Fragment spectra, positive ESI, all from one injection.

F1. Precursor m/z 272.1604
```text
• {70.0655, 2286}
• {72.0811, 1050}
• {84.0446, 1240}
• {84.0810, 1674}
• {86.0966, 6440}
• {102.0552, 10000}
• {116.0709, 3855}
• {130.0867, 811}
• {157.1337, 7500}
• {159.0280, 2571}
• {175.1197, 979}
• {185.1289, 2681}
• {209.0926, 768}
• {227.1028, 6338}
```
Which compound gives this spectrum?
Likely formula C12H21N3O4 ([M+H]+, ion C12H22N3O4+). Estimated probability 0.82. RT = 34 s.
Peak assignments: 227.1028 C10H15N2O4+; 209.0926 C10H13N2O3+; 185.1289 C9H17N2O2+; 159.0280 C4H5N3O4+•; 157.1337 C8H17N2O+; 130.0867 C6H12NO2+; 116.0709 C5H10NO2+; 102.0552 C4H8NO2+; 86.0966 C5H12N+; 84.0810 C5H10N+; 84.0446 C4H6NO+; 72.0811 C4H10N+; 70.0655 C4H8N+

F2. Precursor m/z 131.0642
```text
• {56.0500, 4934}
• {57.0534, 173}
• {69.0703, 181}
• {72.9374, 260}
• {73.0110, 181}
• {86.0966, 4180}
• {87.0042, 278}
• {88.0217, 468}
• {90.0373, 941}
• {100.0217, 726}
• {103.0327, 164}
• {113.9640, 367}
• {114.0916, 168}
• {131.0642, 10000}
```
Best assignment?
Likely formula C5H10N2S ([M+H]+, ion C5H11N2S+). Estimated probability 0.90. RT = 43 s.
Peak assignments: 131.0642 C5H11N2S+ precursor; 100.0217 C4H6NS+; 90.0373 C3H8NS+; 88.0217 C3H6NS+; 56.0500 C3H6N+

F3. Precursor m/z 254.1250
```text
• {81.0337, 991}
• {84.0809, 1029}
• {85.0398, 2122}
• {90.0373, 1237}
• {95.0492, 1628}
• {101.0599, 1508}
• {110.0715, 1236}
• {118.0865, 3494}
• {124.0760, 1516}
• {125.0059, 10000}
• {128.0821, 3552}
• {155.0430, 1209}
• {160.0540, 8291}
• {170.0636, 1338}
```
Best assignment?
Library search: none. No confident formula. By mass alone: 128.0821 C5H10N3O+, 124.0760 C7H10NO+, 118.0865 C5H12NO2+, 110.0715 C5H8N3+, 101.0599 C5H9O2+, 95.0492 C6H7O+, 85.0398 C3H5N2O+, 84.0809 C5H10N+, 81.0337 C5H5O+. RT = 19 s

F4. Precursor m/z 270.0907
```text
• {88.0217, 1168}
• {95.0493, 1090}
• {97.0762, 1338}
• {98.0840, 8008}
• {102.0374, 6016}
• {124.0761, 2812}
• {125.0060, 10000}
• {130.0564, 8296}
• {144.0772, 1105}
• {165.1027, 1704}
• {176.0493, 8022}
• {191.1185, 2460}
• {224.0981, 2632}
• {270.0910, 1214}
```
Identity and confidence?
Likely formula C11H15N3O3S ([M+H]+, ion C11H16N3O3S+). Estimated probability 0.77. RT = 44 s.
Peak assignments: 270.0910 C11H16N3O3S+ precursor; 191.1185 C11H15N2O+; 176.0493 C5H10N3O2S+; 165.1027 C9H13N2O+; 144.0772 C5H10N3O2+; 125.0060 C6H5OS+; 124.0761 C7H10NO+; 102.0374 C4H8NS+; 97.0762 C5H9N2+; 95.0493 C6H7O+; 88.0217 C3H6NS+

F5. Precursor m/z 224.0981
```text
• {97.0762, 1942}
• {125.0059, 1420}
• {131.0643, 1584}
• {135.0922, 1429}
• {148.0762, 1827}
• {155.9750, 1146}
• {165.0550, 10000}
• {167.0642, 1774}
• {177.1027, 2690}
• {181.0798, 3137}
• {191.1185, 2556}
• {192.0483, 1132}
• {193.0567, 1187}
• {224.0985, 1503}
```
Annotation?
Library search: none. No confident formula. Neutral losses: CH5N to 193.0567. By mass alone: 135.0922 C8H11N2+, 97.0762 C5H9N2+. RT = 44 s

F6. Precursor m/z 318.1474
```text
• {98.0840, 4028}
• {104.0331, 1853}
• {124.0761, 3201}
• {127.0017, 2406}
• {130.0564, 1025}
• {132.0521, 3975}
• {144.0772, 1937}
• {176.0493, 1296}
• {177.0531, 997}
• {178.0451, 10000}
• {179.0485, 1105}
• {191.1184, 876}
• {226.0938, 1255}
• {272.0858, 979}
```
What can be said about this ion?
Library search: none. No confident formula. By mass alone: 144.0772 C5H10N3O2+, 124.0761 C7H10NO+. RT = 43 s

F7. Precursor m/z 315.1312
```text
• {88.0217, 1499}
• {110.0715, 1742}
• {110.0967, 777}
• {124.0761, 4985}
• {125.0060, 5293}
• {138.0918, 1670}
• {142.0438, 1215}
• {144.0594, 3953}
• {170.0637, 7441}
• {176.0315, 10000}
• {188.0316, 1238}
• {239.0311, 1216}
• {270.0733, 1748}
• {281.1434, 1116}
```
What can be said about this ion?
Ion formula probably C15H20N2NaO4+. This ion alone may not settle the call. Much of the strong signal is not assigned to this ion. RT = 27 s

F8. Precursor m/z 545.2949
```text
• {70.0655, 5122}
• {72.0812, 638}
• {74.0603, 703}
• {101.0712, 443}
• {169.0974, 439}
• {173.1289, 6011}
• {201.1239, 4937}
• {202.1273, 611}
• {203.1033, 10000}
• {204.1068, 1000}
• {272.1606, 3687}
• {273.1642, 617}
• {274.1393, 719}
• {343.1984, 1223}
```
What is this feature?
Likely formula C23H40N6O9 ([M+H]+, ion C23H41N6O9+). Estimated probability 0.87. RT = 38 s.
Peak assignments: 343.1984 C15H27N4O5+; 272.1606 C12H22N3O4+; 203.1033 C8H15N2O4+; 201.1239 C9H17N2O3+; 173.1289 C8H17N2O2+; 169.0974 C8H13N2O2+; 101.0712 C4H9N2O+; 74.0603 C3H8NO+; 72.0812 C4H10N+; 70.0655 C4H8N+
Possible structures for C23H40N6O9 [M+H]+ (probability): CC(NC(=O)C(NC(=O)C(N)C(C)O)C(C)C)C(=O)NC(C)C(=O)N1CCCC1C(=O)NC(CO)C(=O)O (0.46); not listed (0.54)

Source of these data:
Sample origin: Homo sapiens
Mass spectrometer: Q Exactive
Preparation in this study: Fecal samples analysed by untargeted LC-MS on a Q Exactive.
Material: feces
Clinical group: inflammatory bowel disease
Project: IBD Stool Samples Metabolomics
Keywords: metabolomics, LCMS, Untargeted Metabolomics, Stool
